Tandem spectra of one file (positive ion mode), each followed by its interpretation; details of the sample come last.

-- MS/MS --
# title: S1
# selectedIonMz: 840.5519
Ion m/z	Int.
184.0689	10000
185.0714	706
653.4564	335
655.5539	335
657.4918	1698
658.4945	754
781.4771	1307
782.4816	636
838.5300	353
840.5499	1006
Ion formula probably C47H80NNaO8P+. RT 10.1 min.
Peak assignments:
781.4771: C44H71NaO8P+ (C3H9N lost)
840.5499: precursor

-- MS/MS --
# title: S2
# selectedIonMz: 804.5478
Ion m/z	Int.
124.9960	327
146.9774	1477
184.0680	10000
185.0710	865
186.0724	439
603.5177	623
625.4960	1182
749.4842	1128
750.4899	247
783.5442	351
Ion formula probably C46H79NO8P+. This scan alone may not settle the call. Much of the strong signal is not assigned to this ion. RT 10.4 min.

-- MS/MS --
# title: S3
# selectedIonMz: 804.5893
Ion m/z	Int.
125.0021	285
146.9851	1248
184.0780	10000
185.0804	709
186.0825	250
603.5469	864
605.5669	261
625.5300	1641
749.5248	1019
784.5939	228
Ion formula probably C47H83NO7P+. Much of the strong signal is not assigned to this ion. RT 10.5 min.

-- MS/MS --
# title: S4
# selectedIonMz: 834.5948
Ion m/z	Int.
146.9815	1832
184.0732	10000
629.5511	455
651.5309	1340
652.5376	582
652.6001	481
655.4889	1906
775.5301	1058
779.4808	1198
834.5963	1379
Likely formula C48H84NO8P ([M+H]+, ion C48H85NO8P+). Class: Glycerophospholipids. RT 10.7 min.
Peak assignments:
652.6001: C44H78NO2+
775.5301: C45H76O8P+ (C3H9N lost)
834.5963: precursor

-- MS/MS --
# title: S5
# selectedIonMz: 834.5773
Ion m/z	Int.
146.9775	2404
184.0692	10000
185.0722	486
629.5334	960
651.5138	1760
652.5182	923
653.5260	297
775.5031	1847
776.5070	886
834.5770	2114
Ion formula probably C40H84NO16+. The call may need more than this one scan. Much of the strong signal is not assigned to this ion. RT 11.2 min.

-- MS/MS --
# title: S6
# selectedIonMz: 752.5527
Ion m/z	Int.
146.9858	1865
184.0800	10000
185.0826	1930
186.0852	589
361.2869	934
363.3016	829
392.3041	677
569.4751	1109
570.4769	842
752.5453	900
Ion formula probably C43H79NO7P+. This scan alone may not settle the call. RT 11.4 min.

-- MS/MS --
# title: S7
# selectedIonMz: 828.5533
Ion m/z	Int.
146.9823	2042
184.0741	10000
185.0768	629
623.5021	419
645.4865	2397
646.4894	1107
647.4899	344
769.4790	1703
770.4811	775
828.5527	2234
Ion formula probably C46H80NNaO8P+. Class: Glycerophospholipids. RT 11.7 min.
Peak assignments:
146.9823: C2H5NaO4P+
769.4790: C43H71NaO8P+ (C3H9N lost)
828.5527: precursor

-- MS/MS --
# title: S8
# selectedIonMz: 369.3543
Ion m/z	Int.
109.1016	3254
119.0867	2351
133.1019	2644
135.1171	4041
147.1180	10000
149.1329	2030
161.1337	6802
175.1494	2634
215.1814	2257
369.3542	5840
Fragments with one fitting formula: 149.1329 C11H17+, 135.1171 C10H15+, 133.1019 C10H13+, 109.1016 C8H13+. RT 12.1 min.

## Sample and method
Organism or sample type: Homo sapiens
Mass spectrometer: maXis
This injection: method: organic extract, maXis; material: gastrointestinal mucosal biopsy or stool
Dataset: Human dataset
Repository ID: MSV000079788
